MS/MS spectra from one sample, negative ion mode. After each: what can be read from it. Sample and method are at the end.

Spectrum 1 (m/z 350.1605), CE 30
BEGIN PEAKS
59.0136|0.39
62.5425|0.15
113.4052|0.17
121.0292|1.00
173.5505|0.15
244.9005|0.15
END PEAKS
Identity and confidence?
Likely formula C18H25NO6 ([M-H]-, ion C18H24NO6-). Confidence 0.75. The spectrum may be mixed. tR 24.3 min.
Peak formulas, by exact mass: 59.0136: C2H3O2-; 121.0292: C7H5O2-

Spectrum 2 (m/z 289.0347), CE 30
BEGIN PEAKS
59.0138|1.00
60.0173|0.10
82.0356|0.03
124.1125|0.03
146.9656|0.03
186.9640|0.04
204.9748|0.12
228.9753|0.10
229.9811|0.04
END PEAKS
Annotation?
Candidate ion formulas, none certain: C14H9O7- (32% of fragment height). The spectrum may be mixed. tR 24.3 min.

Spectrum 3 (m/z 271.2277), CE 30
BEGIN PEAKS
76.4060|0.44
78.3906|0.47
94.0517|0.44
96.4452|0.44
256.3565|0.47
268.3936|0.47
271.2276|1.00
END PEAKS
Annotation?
Ion formula probably C16H31O3-. This ion alone may not settle the call. Some main peaks are unassigned, so the spectrum may be mixed. The spectrum may be mixed. tR 24.3 min.

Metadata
Sample origin: Caenorhabditis elegans
Acquired on: Thermo Orbitrap ID-X Tribrid
This injection: medium: NGM plates with OP50, 51 mM NaCl; genotype: osm-8(dr170) mutant; time: day 1 adult; material: whole worms (day 1 adults); method: negative mode lipidomics, C18; sample source: C.Elegans tissue
Data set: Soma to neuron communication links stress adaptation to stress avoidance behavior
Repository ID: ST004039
